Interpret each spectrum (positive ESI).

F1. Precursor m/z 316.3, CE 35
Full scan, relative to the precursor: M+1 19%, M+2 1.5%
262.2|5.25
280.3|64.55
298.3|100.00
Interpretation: Tentative composition C18H38NO3+. A better scan would help confirm this. Elutes at 30.4 min.

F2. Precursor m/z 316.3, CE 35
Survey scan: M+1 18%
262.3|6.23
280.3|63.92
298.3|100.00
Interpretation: Tentative composition C18H38NO3+. A better scan would help confirm this. Elutes at 30.4 min.

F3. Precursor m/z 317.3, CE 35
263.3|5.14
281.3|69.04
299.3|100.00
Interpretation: Tentative composition C18H38NO3+. What was isolated is the M+1 isotope of that ion. Elutes at 30.4 min.

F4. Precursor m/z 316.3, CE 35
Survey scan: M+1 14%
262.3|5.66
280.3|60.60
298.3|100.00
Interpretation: Tentative composition C18H38NO3+. A better scan would help confirm this. Elutes at 30.4 min.

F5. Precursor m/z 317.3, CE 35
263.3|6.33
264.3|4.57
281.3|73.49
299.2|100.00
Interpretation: Tentative composition C18H38NO3+. What was isolated is the M+1 isotope of that ion. Elutes at 30.4 min.

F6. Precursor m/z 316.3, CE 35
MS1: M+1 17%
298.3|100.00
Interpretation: Tentative composition C18H38NO3+. Elutes at 30.5 min.

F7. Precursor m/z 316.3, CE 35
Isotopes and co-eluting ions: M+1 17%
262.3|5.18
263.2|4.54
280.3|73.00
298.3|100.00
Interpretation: Tentative composition C18H38NO3+. A better scan would help confirm this. Elutes at 30.5 min.

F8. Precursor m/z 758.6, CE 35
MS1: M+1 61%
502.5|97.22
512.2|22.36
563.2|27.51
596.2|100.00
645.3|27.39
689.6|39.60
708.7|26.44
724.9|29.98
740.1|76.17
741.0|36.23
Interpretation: Tentative composition C42H81NO8P+. A better scan would help confirm this. Elutes at 30.5 min.

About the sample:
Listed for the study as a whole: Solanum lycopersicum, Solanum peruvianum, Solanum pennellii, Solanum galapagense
MS platform: LTQ-FT (Thermo Fisher Scientific)
This injection: cultivar: LA1589; organism: Solanum pimpinellifolium; tissue: fruit
Data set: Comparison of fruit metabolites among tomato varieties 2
